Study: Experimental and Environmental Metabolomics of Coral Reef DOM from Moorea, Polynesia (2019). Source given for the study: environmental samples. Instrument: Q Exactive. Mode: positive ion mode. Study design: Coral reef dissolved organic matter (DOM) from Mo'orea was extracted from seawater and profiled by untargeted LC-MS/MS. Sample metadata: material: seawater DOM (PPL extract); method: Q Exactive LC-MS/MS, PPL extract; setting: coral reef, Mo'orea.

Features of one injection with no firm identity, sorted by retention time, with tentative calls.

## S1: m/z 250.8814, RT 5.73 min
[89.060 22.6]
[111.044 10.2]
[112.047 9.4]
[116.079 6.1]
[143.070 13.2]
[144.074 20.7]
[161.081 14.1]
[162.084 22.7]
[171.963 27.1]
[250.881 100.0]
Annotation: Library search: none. Formula: undetermined.

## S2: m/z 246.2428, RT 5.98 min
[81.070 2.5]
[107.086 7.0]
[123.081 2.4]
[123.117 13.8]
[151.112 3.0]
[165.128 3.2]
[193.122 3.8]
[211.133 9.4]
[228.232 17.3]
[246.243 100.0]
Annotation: Likely formula C14H31NO2 ([M+H]+, ion C14H32NO2+).
Annotated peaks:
  81.070 C6H9+
  107.086 C8H11+
  123.117 C9H15+
  228.232 C14H30NO+
  246.243 precursor

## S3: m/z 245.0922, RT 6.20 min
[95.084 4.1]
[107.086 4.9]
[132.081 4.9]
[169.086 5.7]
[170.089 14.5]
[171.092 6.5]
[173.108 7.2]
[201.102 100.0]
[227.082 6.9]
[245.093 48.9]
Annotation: Likely formula C13H12N2O3 ([M+H]+, ion C13H13N2O3+).
Annotated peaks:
  132.081 C9H10N+
  173.108 C11H13N2+
  201.102 C12H13N2O+
  227.082 C13H11N2O2+
  245.093 precursor

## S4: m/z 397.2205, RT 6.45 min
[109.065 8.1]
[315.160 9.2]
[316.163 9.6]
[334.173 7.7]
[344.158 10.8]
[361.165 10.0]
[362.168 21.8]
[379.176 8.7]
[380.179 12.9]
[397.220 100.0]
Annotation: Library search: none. Formula: undetermined. Fragments with one fitting formula: 109.065 C7H9O+.

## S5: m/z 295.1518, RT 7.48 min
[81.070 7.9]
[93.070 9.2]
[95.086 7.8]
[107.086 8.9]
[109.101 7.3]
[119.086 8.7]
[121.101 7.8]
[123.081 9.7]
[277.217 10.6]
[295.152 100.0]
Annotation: Composition C14H24NaO5+; not identified further. This ion alone may not settle the call.
Annotated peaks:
  81.070 C6H9+
  93.070 C7H9+
  95.086 C7H11+
  107.086 C8H11+
  109.101 C8H13+
  119.086 C9H11+
  121.101 C9H13+
  123.081 C8H11O+
  295.152 precursor

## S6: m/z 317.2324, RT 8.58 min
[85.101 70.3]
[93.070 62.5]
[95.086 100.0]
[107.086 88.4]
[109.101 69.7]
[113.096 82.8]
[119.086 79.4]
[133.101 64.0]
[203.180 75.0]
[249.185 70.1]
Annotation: Likely formula C17H32O5 ([M+H]+, ion C17H33O5+).
Annotated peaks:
  85.101 C6H13+
  93.070 C7H9+
  95.086 C7H11+
  107.086 C8H11+
  109.101 C8H13+
  113.096 C7H13O+
  119.086 C9H11+
  133.101 C10H13+
  203.180 C15H23+
  249.185 C16H25O2+

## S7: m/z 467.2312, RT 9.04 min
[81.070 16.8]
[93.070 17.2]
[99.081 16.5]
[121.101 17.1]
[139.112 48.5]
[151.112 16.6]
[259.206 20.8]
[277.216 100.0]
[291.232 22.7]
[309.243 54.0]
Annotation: Best ion formula, uncertain: C21H39O9S+. This ion alone may not settle the call.
Annotated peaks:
  81.070 C6H9+
  93.070 C7H9+
  99.081 C6H11O+
  121.101 C9H13+
  139.112 C9H15O+
  151.112 C10H15O+
  259.206 C18H27O+
  277.216 C18H29O2+
  291.232 C19H31O2+
  309.243 C19H33O3+

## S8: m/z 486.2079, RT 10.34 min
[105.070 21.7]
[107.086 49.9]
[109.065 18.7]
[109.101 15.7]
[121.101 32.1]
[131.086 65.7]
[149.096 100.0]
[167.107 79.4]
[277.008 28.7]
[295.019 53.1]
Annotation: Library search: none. Formula: undetermined. Fragments with one fitting formula: 167.107 C10H15O2+, 149.096 C10H13O+, 131.086 C10H11+, 121.101 C9H13+, 109.101 C8H13+, 109.065 C7H9O+, 107.086 C8H11+, 105.070 C8H9+.

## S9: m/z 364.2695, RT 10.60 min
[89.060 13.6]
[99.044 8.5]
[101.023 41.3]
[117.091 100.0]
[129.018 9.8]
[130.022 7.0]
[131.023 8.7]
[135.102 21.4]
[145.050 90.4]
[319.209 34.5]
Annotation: Best ion formula, uncertain: C18H38NO6+.
Annotated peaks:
  89.060 C4H9O2+
  99.044 C5H7O2+
  101.023 C4H5O3+
  117.091 C6H13O2+
  129.018 C5H5O4+
  135.102 C6H15O3+
  145.050 C6H9O4+
